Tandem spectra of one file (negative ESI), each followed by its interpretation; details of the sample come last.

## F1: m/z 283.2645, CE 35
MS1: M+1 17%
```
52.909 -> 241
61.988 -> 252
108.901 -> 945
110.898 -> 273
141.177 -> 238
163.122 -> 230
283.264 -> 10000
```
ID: Best ion formula, uncertain: C18H35O2-. tR 23.0 min.

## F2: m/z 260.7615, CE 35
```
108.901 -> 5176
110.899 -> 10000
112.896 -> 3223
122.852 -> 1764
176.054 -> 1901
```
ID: Reads as inorganic or metal-containing ion. A better scan would help confirm this. Confidence 0.78. tR 23.0 min.

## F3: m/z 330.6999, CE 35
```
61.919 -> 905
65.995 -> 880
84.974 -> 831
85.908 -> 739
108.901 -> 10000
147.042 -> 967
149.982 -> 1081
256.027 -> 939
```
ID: Reads as inorganic or metal-containing ion. Confidence 0.65. tR 23.0 min.

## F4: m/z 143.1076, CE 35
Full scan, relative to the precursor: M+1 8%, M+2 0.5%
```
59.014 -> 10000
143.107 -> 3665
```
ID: Likely formula C8H16O2 ([M-H]-, ion C8H15O2-). Confidence 0.75. tR 23.0 min.
Assigned peaks: 59.014 = C2H3O2- (C6H12 lost) | 143.107 = C8H15O2- precursor
Chance of each structure for C8H16O2 [M-H]-: Hexyl acetate, CCCCCCOC(C)=O: 0.25 | not listed: 0.75

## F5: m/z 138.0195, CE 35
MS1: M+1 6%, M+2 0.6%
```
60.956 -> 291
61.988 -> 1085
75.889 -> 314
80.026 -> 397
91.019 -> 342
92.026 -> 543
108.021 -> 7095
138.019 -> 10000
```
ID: Ion formula C6H4NO3-; adduct and structure open. tR 23.0 min.

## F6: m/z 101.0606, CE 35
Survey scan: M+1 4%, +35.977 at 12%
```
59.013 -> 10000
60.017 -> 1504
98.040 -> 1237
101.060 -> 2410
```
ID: Best ion formula, uncertain: C5H9O2-. A better scan would help confirm this. Confidence 0.88. tR 23.0 min.
Assigned peaks: 59.013 = C2H3O2- (C3H6 lost) | 101.060 = C5H9O2- precursor

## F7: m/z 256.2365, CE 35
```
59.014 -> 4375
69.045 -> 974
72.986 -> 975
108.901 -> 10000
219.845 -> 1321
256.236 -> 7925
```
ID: Ion formula C16H31O2-; adduct and structure open. What was isolated is the M+1 isotope of that ion. The spectrum may be mixed. tR 23.0 min.

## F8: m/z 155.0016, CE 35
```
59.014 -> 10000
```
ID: Best ion formula, uncertain: C3H7O5S-. This spectrum alone may not be enough to confirm it. Confidence 0.78. tR 23.0 min.
Assigned peaks: 59.014 = C2H3O2- (CH4O3S lost)
Chance of each structure for C3H8O5S [M-H]-: LLQ, O=S(=O)(O)CC(O)CO: 0.45 | 2,2-dihydroxypropane-1-sulfonic acid, CC(O)(O)CS(=O)(=O)O: 0.03 | not listed: 0.52

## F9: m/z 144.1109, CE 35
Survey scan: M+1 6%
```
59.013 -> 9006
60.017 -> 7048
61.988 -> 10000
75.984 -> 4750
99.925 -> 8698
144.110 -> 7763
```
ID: Best ion formula, uncertain: C8H15O2-. What was isolated is the M+1 isotope of that ion. tR 23.0 min.

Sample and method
Organism: Vibrio cholerae
MS platform: Thermo Fusion Orbitrap
Sample metadata: method: hilic neg; strain: N16961 background; material: bacterial cells; factor: mutanat; sample source: Bacterial origin
Dataset: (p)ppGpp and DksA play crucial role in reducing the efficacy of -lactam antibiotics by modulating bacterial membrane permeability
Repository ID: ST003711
